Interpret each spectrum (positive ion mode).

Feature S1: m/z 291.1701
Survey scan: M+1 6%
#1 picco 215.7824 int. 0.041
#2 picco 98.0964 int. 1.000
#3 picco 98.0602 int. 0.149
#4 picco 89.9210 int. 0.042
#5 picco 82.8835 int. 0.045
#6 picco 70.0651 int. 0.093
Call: Assigned ions: 98.0964 C6H12N+, 98.0602 C5H8NO+. Tentatively ethyl piperidinoacetylaminobenzoate, CCOC(=O)c1ccc(NC(=O)CN2CCCCC2)cc1 or a related isomer (C16H22N2O3, [M+H]+). Likely class: Benzene and substituted derivatives. Observed at 0.6 min. Energy setting: 50.
Structure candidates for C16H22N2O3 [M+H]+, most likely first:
- 38% ethyl piperidinoacetylaminobenzoate, CCOC(=O)c1ccc(NC(=O)CN2CCCCC2)cc1
- 5% CN1CCCCC1C(=O)NC(Cc1ccccc1)C(=O)O
- 57% something else

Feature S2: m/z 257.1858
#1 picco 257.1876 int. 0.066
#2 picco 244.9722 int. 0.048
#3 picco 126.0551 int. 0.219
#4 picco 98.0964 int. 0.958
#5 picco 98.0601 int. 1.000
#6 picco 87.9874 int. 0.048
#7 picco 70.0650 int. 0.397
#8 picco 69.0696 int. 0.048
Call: Tentative composition C13H25N2O3+. The spectrum may be mixed. Observed at 0.6 min. Energy setting: 50.

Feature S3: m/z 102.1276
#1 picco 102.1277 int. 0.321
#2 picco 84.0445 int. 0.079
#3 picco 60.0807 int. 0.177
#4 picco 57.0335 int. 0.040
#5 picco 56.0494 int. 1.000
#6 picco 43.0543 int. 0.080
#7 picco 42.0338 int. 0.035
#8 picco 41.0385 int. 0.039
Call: Ion C6H16N+, likely [M+H]+ of C6H15N; structure open. The spectrum may be mixed. Observed at 0.6 min. Energy setting: 50.

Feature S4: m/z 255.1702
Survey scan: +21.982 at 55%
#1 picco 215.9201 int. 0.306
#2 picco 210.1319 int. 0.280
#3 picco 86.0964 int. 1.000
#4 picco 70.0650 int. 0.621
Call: Composition C13H23N2O3+; not identified further. This scan alone may not settle the call. Observed at 0.6 min. Energy setting: 50.

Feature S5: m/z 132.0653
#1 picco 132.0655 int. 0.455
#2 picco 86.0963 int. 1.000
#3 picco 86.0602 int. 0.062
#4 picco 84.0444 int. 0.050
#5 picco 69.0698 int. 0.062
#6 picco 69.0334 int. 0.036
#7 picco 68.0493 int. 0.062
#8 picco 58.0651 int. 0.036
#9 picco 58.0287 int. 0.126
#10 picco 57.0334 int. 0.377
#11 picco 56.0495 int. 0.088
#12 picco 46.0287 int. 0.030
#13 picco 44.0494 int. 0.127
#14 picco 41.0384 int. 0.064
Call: Fragment formulas: 86.0602 C4H8NO+, 58.0287 C2H4NO+, 57.0334 C3H5O+, 56.0495 C3H6N+, 44.0494 C2H6N+, 41.0384 C3H5+. Composition C5H10NO3+; not identified further. The spectrum may be mixed. Observed at 0.6 min. Energy setting: 50.

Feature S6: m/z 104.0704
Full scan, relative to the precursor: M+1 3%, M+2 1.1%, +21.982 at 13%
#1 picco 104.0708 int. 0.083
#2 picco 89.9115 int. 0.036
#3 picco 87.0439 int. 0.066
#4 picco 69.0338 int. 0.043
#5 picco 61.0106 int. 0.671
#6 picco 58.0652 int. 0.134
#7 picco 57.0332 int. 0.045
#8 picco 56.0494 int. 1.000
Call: Peaks explained: 87.0439 C4H7O2+, 58.0652 C3H8N+, 57.0332 C3H5O+, 56.0494 C3H6N+. Ion C4H10NO2+, likely [M+H]+ of C4H9NO2; structure open. Observed at 0.6 min. Energy setting: 50.
Structure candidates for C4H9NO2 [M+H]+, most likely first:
- 11% (3-aminooxetan-3-yl)methanol, NC1(CO)COC1
- 89% something else

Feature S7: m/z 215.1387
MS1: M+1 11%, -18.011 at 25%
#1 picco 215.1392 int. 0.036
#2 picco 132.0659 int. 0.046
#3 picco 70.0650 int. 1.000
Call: Fragments: 132.0659 C5H10NO3+, 70.0650 C4H8N+. [M+H]+ of C10H18N2O3; probably H-Pro-Val-OH, CC(C)C(NC(=O)C1CCCN1)C(=O)O or a near isomer. Likely class: Carboxylic acids and derivatives. Observed at 0.6 min. Energy setting: 50.
Structure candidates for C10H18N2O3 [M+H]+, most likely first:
- 78% H-Pro-Val-OH, CC(C)C(NC(=O)C1CCCN1)C(=O)O
- 22% something else

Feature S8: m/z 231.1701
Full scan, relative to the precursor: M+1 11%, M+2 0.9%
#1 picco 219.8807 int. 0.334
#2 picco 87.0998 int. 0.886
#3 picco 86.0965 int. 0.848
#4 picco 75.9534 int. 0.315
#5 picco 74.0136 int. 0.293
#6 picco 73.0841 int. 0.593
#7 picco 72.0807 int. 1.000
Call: Fragment formulas: 86.0965 C5H12N+, 72.0807 C4H10N+. Ion C11H23N2O3+, likely [M+H]+ of C11H22N2O3; structure open. Much of the strong signal is not assigned to this ion. Observed at 0.6 min. Energy setting: 50.

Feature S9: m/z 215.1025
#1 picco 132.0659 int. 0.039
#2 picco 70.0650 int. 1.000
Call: Ion C9H15N2O4+, likely [M+H]+ of C9H14N2O4; structure open. Likely class: Carboxylic acids and derivatives. The spectrum may be mixed. Observed at 0.6 min. Energy setting: 50.

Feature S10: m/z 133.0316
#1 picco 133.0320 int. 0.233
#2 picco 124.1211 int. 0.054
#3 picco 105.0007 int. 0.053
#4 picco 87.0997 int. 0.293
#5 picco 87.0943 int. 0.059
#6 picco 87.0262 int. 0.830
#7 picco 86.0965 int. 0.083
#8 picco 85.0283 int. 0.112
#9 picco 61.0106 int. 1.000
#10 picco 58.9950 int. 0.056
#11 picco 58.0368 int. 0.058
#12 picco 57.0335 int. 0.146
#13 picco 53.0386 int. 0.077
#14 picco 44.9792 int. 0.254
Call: Peaks explained: 87.0262 C4H7S+, 85.0283 C4H5O2+, 61.0106 C2H5S+, 57.0335 C3H5O+, 53.0386 C4H5+, 44.9792 CHS+. Ion C5H9O2S+, likely [M+H]+ of C5H8O2S; structure open. The spectrum may be mixed. Observed at 0.6 min. Energy setting: 50.
Structure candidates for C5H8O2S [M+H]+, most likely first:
- 19% 3-methylsulfanyloxolan-2-one, CSC1CCOC1=O
- 81% something else

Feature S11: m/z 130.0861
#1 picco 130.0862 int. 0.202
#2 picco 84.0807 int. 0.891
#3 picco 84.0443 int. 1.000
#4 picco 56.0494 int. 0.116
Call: Fragment formulas: 84.0807 C5H10N+, 84.0443 C4H6NO+, 56.0494 C3H6N+. Tentatively Pipecolic acid, O=C(O)C1CCCCN1 (C6H11NO2, [M+H]+). Likely class: Carboxylic acids and derivatives. The spectrum may be mixed. Observed at 0.6 min. Energy setting: 50.
Structure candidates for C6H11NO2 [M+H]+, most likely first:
- 70% Pipecolic acid, O=C(O)C1CCCCN1
- 30% something else

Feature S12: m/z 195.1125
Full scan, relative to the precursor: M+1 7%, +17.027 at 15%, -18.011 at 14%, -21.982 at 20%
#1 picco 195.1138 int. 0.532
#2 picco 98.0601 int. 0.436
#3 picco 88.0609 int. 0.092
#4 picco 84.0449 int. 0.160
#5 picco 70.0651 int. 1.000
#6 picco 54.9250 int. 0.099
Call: Assigned ions: 98.0601 C5H8NO+, 84.0449 C4H6NO+, 70.0651 C4H8N+. Ion C10H15N2O2+, likely [M+H]+ of C10H14N2O2; structure open. Observed at 0.6 min. Energy setting: 50.
Structure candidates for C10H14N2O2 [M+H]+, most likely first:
- 44% O=C1C2CCCN2C(=O)C2CCCN12
- 56% something else

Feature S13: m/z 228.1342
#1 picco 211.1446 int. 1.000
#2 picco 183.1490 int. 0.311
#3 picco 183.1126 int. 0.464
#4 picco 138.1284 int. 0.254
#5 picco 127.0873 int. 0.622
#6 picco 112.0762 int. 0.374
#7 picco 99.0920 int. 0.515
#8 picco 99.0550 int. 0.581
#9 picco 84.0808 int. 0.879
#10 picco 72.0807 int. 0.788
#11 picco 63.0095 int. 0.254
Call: Composition C10H18N3O3+; not identified further. This ion alone may not settle the call. The spectrum may be mixed. Observed at 0.6 min. Energy setting: 50.

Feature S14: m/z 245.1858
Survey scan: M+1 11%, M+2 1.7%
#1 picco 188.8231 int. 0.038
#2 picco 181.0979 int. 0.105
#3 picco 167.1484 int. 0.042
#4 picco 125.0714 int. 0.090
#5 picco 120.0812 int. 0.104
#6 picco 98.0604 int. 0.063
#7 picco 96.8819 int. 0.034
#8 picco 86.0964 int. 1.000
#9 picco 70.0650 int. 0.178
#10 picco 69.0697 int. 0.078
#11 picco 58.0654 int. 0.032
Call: Assigned ions: 86.0964 C5H12N+, 70.0650 C4H8N+. Tentatively H-Leu-Ile-OH, CCC(C)C(NC(=O)C(N)CC(C)C)C(=O)O or a related isomer (C12H24N2O3, [M+H]+). Likely class: Carboxylic acids and derivatives. Observed at 0.6 min. Energy setting: 50.

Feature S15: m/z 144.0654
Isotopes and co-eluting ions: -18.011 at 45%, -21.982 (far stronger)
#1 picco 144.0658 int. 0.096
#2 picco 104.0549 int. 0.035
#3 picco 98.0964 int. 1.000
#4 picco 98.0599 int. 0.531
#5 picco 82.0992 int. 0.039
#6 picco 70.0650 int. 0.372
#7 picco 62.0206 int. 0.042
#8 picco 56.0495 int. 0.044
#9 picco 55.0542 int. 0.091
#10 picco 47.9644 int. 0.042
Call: Peaks explained: 98.0599 C5H8NO+, 70.0650 C4H8N+, 56.0495 C3H6N+, 55.0542 C4H7+. Ion C6H10NO3+, likely [M+H]+ of C6H9NO3; structure open. Observed at 0.6 min. Energy setting: 50.

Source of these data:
Organism: Escherichia coli
Mass spectrometer: Thermo Orbitrap Exploris 240
Material: culture supernatant
Dose: 4x MIC
Strain: clinical isolate
Time: 0 h
Dataset: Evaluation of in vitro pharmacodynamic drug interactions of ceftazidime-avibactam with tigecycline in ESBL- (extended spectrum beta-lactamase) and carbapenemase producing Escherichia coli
